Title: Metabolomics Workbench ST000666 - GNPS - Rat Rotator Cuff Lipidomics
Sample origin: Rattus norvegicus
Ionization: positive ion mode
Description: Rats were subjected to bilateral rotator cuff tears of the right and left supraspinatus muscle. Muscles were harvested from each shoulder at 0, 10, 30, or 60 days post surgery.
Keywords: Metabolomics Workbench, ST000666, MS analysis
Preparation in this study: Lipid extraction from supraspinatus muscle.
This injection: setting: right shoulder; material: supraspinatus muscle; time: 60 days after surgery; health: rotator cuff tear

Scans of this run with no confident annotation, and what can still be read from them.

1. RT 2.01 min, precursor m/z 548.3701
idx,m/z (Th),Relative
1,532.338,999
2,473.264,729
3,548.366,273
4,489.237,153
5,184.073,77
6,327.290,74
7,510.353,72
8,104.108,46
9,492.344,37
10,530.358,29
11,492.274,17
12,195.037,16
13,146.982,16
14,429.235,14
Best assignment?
C28H55NO7P+; most likely C28H54NO7P as [M+H]+. No structure assigned. Class: Glycerophospholipids.
Fragment ions: m/z 104.108 C5H14NO+; m/z 184.073 C5H15NO4P+; m/z 327.290 C20H39O3+; m/z 510.353 C25H53NO7P+ (C3H2 lost); m/z 532.338 C27H51NO7P+ (CH4 lost); m/z 548.366 C28H55NO7P+ precursor

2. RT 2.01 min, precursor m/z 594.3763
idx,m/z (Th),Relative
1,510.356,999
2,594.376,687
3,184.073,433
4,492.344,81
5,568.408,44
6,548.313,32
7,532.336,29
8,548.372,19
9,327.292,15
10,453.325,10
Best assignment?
Tentatively the lipid PC 21:1;O (C29H56NO9P, [M+H]+).
Fragment ions: m/z 184.073 C5H15NO4P+; m/z 492.344 C25H51NO6P+; m/z 510.356 C25H53NO7P+ (C4H4O2 lost); m/z 594.376 C29H57NO9P+ precursor

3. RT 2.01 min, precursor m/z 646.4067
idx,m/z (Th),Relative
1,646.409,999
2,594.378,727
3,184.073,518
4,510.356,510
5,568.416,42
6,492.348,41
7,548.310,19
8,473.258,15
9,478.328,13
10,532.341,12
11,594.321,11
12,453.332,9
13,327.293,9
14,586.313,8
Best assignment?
Tentatively the lipid PS O-27:3 (C33H60NO9P, [M+H]+). This scan alone may not settle the call.
Fragment ions: m/z 184.073 C5H15NO4P+; m/z 492.348 C32H46NO3+; m/z 568.416 C32H59NO5P+ (CH2O4 lost); m/z 594.378 C29H57NO9P+ (C4H4 lost); m/z 646.409 C33H61NO9P+ precursor

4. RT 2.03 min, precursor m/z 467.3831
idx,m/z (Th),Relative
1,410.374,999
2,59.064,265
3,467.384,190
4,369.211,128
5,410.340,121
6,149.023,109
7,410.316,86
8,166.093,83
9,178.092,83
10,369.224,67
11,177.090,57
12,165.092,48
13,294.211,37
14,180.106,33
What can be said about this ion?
Ranked ion formulas (unconfirmed): C27H51N2O4+ (48% of fragment height).

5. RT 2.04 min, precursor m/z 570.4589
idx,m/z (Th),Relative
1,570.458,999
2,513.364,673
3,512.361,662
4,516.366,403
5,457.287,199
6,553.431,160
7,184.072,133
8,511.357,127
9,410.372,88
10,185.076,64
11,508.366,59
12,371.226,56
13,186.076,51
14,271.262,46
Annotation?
Ion formula probably C29H64NO9+. This scan alone may not settle the call. Some main peaks are unassigned, so the spectrum may be mixed.

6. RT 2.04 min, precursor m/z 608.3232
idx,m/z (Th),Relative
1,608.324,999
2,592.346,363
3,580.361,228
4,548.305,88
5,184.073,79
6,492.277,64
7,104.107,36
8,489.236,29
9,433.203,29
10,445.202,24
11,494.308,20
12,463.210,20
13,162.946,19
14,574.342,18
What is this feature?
Losses from the precursor: C2H4O2 to 548.305. Small ions: 104.107 C5H14NO+.

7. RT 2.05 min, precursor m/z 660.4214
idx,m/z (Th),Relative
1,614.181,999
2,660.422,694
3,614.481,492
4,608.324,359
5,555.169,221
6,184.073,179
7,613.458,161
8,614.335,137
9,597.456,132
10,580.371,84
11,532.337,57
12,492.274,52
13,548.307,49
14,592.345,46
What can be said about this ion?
Ion formula probably C34H63NO9P+. This scan alone may not settle the call. Some main peaks are unassigned, so the spectrum may be mixed.

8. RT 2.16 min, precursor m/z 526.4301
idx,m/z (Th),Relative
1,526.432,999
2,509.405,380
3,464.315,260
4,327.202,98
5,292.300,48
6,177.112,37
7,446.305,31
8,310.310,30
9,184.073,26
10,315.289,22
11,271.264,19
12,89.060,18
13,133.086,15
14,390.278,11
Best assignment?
C27H60NO8+; most likely C27H56O8 as [M+NH4]+. No structure assigned. This scan alone may not settle the call.
Ranked candidates for C27H56O8 [M+NH4]+: CCCCCCCCCCCCCOCCOCCOCCOCCOCCOCCOCCO, p=18%; CC(C)CCCCCCCCCCOCCOCCOCCOCCOCCOCCOCCO, p=13%; other, p=69%
Fragment ions: m/z 271.264 C17H35O2+; m/z 327.202 C14H31O8+; m/z 509.405 C27H57O8+ (NH3 lost); m/z 526.432 C27H60NO8+ precursor

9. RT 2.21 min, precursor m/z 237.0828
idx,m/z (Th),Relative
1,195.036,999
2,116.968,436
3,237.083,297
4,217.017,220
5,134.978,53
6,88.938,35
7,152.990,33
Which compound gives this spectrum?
Reads as calcium adduct ion (CaC8H21O3S+).

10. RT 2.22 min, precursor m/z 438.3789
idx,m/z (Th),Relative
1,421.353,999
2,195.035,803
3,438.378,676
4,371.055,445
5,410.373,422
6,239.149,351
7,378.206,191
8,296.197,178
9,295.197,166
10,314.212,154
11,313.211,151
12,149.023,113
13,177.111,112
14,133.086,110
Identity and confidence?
Composition C23H52NO6+; not identified further. This scan alone may not settle the call.

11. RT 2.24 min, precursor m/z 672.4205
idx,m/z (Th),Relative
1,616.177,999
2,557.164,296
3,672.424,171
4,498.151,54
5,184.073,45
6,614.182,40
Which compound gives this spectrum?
Ion formula probably C33H64NNaO9P+. This ion alone may not settle the call. Some main peaks are unassigned, so the spectrum may be mixed.

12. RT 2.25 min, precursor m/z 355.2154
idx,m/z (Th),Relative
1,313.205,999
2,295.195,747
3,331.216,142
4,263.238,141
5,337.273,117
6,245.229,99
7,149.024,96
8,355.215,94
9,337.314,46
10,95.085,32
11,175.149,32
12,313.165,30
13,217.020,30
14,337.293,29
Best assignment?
Losses from the precursor: C2H2O to 313.205, C2H4O2 to 295.195.

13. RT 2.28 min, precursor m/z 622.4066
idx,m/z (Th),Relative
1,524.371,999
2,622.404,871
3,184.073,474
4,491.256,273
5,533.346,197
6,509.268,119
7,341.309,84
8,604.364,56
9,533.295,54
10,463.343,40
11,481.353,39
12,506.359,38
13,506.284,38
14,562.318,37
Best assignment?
Ranked ion formulas (unconfirmed): C33H56N3O8+ (66% of fragment height).

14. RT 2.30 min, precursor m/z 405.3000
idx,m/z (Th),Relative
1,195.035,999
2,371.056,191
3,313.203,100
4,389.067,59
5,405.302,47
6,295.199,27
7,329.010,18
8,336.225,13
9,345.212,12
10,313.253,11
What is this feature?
Ion formula probably C25H41O4+. This scan alone may not settle the call. Some main peaks are unassigned, so the spectrum may be mixed.

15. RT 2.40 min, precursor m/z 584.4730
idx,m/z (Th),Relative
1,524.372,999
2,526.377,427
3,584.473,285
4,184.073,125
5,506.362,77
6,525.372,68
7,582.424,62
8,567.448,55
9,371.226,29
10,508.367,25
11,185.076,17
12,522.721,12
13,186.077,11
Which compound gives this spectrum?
C30H66NO9+; most likely C30H62O9 as [M+NH4]+. No structure assigned. Some main peaks are unassigned, so the spectrum may be mixed.
